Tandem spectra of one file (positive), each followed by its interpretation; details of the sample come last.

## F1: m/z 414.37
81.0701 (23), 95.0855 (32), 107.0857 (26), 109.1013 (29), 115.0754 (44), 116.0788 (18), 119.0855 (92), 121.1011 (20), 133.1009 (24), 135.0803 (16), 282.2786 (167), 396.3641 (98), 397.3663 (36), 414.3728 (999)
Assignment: By mass alone: 121.1011 C9H13+, 119.0855 C9H11+, 109.1013 C8H13+, 107.0857 C8H11+, 95.0855 C7H11+, 81.0701 C6H9+. Retention 10.2 min.

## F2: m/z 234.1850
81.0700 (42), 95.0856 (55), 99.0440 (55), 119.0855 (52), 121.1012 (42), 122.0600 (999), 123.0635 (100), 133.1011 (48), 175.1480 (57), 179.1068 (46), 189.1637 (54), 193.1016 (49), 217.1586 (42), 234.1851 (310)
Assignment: By mass alone: 119.0855 C9H11+, 95.0856 C7H11+. Retention 10.3 min.

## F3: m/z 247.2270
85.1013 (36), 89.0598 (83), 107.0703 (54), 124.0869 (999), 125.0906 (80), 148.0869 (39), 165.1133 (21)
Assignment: By mass alone: 107.0703 C4H11O3+, 89.0598 C4H9O2+. Retention 10.4 min.

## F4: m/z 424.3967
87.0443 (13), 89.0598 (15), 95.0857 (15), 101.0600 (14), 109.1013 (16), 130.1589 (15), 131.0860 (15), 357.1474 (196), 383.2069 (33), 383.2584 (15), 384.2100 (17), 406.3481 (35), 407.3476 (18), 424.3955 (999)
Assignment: By mass alone: 131.0860 C10H11+, 130.1589 C8H20N+, 109.1013 C8H13+, 95.0857 C7H11+, 89.0598 C4H9O2+, 87.0443 C4H7O2+. Retention 10.5 min.

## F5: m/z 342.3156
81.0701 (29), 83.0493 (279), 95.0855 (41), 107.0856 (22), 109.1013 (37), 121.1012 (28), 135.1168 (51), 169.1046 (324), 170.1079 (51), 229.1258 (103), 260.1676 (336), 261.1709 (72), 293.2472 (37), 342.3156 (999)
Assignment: By mass alone: 135.1168 C10H15+, 121.1012 C9H13+, 109.1013 C8H13+, 107.0856 C8H11+, 95.0855 C7H11+, 81.0701 C6H9+. Retention 10.5 min.

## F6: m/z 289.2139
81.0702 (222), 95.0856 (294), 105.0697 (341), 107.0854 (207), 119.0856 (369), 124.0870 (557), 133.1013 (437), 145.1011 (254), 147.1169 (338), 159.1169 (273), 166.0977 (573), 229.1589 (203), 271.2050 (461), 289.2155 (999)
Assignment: By mass alone: 159.1169 C12H15+, 147.1169 C11H15+, 145.1011 C11H13+, 133.1013 C10H13+, 119.0856 C9H11+, 95.0856 C7H11+, 81.0702 C6H9+. Retention 10.6 min.

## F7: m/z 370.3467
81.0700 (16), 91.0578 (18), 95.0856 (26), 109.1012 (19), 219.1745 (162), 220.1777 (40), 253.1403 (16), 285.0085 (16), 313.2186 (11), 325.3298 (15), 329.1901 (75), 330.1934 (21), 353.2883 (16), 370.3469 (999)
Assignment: By mass alone: 109.1012 C8H13+, 95.0856 C7H11+, 81.0700 C6H9+. Retention 10.6 min.

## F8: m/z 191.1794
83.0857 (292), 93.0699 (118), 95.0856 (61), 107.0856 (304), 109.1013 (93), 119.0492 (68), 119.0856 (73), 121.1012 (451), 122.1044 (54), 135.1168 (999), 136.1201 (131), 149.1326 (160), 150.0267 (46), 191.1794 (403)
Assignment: By mass alone: 149.1326 C11H17+, 135.1168 C10H15+, 121.1012 C9H13+, 119.0856 C9H11+, 109.1013 C8H13+, 107.0856 C8H11+, 95.0856 C7H11+, 93.0699 C7H9+, 83.0857 C6H11+. Retention 10.6 min.

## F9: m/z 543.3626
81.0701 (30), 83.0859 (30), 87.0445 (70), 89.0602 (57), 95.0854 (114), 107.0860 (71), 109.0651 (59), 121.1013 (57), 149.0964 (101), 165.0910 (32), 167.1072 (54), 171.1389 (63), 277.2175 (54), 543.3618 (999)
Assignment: By mass alone: 121.1013 C9H13+, 107.0860 C8H11+, 95.0854 C7H11+, 89.0602 C4H9O2+, 87.0445 C4H7O2+, 83.0859 C6H11+, 81.0701 C6H9+. Commonly read as 89.0602 (polyethylene glycol unit), though other structures fit. Retention 11.0 min.

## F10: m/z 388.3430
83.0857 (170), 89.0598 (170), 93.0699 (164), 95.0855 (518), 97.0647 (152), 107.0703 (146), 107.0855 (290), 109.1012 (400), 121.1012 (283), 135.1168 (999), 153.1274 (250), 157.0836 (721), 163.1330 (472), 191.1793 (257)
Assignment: By mass alone: 163.1330 C8H19O3+, 135.1168 C10H15+, 121.1012 C9H13+, 109.1012 C8H13+, 107.0855 C8H11+, 107.0703 C4H11O3+, 95.0855 C7H11+, 93.0699 C7H9+, 89.0598 C4H9O2+, 83.0857 C6H11+. Commonly read as 89.0598 (polyethylene glycol unit), though other structures fit. Retention 11.0 min.

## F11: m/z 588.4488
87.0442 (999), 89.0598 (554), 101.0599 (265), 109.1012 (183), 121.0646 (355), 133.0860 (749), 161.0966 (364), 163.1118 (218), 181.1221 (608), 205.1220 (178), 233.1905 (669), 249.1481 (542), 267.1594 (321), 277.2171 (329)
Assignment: By mass alone: 109.1012 C8H13+, 89.0598 C4H9O2+, 87.0442 C4H7O2+. Commonly read as 89.0598 (polyethylene glycol unit), though other structures fit. Retention 11.0 min.

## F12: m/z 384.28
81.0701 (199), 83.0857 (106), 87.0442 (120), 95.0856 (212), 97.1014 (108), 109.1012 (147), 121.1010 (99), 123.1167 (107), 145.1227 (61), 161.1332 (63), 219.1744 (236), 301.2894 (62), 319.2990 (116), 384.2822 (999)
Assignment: By mass alone: 161.1332 C12H17+, 109.1012 C8H13+, 97.1014 C7H13+, 95.0856 C7H11+, 87.0442 C4H7O2+, 83.0857 C6H11+, 81.0701 C6H9+. Retention 11.2 min.

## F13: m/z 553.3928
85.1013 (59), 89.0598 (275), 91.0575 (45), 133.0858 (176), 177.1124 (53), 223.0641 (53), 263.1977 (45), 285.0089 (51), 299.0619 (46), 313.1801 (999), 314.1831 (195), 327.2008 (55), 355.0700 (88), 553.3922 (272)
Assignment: By mass alone: 89.0598 C4H9O2+, 85.1013 C6H13+. Commonly read as 89.0598 (polyethylene glycol unit), though other structures fit. Retention 11.3 min.

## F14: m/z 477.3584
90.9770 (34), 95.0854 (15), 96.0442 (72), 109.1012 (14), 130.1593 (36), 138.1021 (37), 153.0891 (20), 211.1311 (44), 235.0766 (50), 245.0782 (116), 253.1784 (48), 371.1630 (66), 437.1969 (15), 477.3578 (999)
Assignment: By mass alone: 130.1593 C8H20N+, 109.1012 C8H13+, 95.0854 C7H11+. Retention 11.5 min.

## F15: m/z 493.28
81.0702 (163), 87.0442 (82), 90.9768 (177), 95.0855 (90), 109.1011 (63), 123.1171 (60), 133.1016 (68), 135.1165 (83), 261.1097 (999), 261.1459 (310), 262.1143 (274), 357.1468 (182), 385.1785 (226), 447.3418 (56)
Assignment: By mass alone: 133.1016 C10H13+, 123.1171 C9H15+, 109.1011 C8H13+, 95.0855 C7H11+, 87.0442 C4H7O2+, 81.0702 C6H9+. Retention 11.5 min.

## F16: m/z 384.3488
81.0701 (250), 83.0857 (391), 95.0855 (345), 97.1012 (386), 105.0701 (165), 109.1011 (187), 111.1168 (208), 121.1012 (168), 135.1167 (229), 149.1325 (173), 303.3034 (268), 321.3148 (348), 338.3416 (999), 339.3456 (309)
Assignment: By mass alone: 149.1325 C11H17+, 121.1012 C9H13+, 111.1168 C8H15+, 109.1011 C8H13+, 105.0701 C8H9+, 97.1012 C7H13+, 95.0855 C7H11+, 83.0857 C6H11+, 81.0701 C6H9+. Retention 11.5 min.

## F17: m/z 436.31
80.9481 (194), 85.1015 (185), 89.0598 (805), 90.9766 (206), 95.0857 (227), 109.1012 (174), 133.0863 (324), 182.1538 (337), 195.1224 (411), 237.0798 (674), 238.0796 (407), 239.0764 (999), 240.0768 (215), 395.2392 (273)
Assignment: By mass alone: 109.1012 C8H13+, 95.0857 C7H11+, 89.0598 C4H9O2+, 85.1015 C6H13+. Commonly read as 89.0598 (polyethylene glycol unit), though other structures fit. Retention 11.5 min.

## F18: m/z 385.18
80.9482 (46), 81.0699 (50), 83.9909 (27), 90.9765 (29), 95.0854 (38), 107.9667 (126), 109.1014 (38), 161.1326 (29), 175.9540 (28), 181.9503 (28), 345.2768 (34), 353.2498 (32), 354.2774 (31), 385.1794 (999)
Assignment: By mass alone: 161.1326 C12H17+, 109.1014 C8H13+, 95.0854 C7H11+, 81.0699 C6H9+. Retention 11.6 min.

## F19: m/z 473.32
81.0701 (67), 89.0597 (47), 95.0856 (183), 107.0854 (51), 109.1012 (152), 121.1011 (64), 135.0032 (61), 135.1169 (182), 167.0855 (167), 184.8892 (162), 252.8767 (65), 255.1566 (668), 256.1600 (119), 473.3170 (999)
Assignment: By mass alone: 135.1169 C10H15+, 121.1011 C9H13+, 109.1012 C8H13+, 107.0854 C8H11+, 95.0856 C7H11+, 89.0597 C4H9O2+, 81.0701 C6H9+. Retention 11.6 min.

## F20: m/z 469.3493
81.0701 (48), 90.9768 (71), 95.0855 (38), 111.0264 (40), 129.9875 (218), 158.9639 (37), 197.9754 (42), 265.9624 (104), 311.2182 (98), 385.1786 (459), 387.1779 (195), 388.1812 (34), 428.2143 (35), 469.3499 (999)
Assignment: By mass alone: 95.0855 C7H11+, 81.0701 C6H9+. Retention 11.8 min.

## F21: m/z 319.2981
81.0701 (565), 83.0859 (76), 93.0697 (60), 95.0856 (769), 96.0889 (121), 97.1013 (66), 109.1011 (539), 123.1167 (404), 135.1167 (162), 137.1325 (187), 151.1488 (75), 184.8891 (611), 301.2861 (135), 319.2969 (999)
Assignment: By mass alone: 151.1488 C11H19+, 137.1325 C10H17+, 123.1167 C9H15+, 109.1011 C8H13+, 97.1013 C7H13+, 95.0856 C7H11+, 93.0697 C7H9+, 83.0859 C6H11+, 81.0701 C6H9+. Retention 11.9 min.

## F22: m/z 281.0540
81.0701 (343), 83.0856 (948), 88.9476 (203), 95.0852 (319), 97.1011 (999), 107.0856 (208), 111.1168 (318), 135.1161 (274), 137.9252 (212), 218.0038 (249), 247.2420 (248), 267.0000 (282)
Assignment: Unassigned. Retention 11.9 min.

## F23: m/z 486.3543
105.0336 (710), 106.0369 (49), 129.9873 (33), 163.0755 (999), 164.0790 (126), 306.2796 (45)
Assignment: No confident match or formula. Retention 12.0 min.

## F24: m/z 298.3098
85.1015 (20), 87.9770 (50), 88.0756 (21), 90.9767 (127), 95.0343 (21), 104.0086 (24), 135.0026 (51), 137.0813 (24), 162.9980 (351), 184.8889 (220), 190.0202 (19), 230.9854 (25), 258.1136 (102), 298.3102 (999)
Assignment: By mass alone: 95.0343 C3H3N4+, 88.0756 C4H10NO+, 85.1015 C6H13+. Retention 12.0 min.

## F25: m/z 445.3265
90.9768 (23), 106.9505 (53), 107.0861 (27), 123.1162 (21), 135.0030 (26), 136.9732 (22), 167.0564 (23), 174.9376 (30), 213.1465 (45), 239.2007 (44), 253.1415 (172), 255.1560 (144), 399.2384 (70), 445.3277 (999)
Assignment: By mass alone: 107.0861 C8H11+. Retention 12.1 min.

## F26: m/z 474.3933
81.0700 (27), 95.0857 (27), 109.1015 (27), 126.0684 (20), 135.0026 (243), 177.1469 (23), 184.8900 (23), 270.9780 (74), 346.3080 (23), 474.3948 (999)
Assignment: By mass alone: 109.1015 C8H13+, 95.0857 C7H11+, 81.0700 C6H9+. Retention 12.1 min.

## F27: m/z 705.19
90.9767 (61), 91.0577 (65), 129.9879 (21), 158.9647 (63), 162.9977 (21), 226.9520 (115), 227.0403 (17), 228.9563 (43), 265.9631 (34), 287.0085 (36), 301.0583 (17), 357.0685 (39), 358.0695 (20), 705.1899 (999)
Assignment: No confident match or formula. Retention 12.6 min.

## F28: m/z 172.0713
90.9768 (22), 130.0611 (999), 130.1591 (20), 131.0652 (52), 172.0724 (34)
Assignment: No annotation. Retention 12.8 min.

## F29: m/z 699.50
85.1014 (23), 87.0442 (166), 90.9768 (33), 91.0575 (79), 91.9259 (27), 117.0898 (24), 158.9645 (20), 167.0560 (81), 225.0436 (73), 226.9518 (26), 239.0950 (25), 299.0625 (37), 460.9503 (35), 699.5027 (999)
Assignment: By mass alone: 87.0442 C4H7O2+, 85.1014 C6H13+. Retention 12.9 min.

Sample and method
Source given for the study: environmental samples
Mass spectrometer: Q Exactive
Preparation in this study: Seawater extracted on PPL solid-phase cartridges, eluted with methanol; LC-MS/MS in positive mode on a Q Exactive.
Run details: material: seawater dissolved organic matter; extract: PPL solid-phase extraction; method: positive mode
Project: Marine DOM Hawaii K-Bay Survey
